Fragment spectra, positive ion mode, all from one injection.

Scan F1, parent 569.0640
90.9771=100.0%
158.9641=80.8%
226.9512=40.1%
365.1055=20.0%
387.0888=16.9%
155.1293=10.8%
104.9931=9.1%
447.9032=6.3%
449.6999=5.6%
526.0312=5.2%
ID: Likely inorganic or metal-containing ion. Retention 0.7 min.

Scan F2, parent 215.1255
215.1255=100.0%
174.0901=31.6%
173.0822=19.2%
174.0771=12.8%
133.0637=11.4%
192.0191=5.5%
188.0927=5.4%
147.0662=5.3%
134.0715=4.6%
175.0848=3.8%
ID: Fragments with one fitting formula: 134.0715 C7H8N3+. Retention 0.8 min.

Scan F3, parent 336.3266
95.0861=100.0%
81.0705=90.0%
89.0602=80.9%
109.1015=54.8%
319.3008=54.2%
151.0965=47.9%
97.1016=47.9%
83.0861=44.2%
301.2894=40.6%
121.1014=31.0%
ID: Ion formula probably C22H42NO+. Retention 1.1 min.
Peak formulas, by exact mass: 319.3008 C22H39O+ (NH3 lost); 301.2894 C22H37+ (H2O + NH3 lost); 121.1014 C9H13+; 109.1015 C8H13+; 97.1016 C7H13+; 95.0861 C7H11+; 83.0861 C6H11+; 81.0705 C6H9+

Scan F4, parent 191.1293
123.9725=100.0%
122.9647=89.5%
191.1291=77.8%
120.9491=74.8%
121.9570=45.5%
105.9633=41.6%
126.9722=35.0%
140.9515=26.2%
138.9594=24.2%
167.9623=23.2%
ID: Composition C10H15N4+; not identified further. Another ion of the same compound would help confirm this. Much of the strong signal is not assigned to this ion. Retention 1.1 min.

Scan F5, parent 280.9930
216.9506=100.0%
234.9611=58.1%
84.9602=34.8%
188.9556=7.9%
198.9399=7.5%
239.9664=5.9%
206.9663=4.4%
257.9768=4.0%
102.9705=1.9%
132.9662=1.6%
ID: Likely inorganic or metal-containing ion. Retention 1.1 min.

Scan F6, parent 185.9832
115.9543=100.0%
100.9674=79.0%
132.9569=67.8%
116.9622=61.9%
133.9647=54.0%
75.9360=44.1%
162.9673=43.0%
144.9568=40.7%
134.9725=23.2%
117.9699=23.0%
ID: Likely inorganic or metal-containing ion. Retention 1.2 min.

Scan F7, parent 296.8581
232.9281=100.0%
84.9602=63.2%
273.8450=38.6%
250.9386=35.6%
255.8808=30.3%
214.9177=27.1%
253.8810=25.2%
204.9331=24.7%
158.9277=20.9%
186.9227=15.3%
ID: Likely inorganic or metal-containing ion. Retention 1.2 min.

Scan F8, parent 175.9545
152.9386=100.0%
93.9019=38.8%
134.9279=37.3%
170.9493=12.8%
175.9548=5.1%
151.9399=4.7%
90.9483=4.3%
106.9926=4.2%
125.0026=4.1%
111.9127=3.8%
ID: Likely inorganic or metal-containing ion. Retention 1.2 min.

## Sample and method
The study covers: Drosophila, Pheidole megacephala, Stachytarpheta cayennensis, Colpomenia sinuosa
Mass spectrometer: Q Exactive
Preparation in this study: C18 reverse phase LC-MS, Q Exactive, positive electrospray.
Sample: extract: methanol-water (7:3); latitude and longitude as deposited: 21.63 N, 158.05 W; method: C18 reverse phase, positive mode, Q Exactive
Data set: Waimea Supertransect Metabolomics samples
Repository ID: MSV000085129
